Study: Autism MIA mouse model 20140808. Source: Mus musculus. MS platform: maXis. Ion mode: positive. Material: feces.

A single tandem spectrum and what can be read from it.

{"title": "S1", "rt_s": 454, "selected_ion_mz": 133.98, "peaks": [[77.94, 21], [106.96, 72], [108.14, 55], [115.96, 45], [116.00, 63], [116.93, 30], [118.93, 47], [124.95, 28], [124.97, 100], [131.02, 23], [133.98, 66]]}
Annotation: Reads as inorganic or metal-containing ion. (p = 0.65)
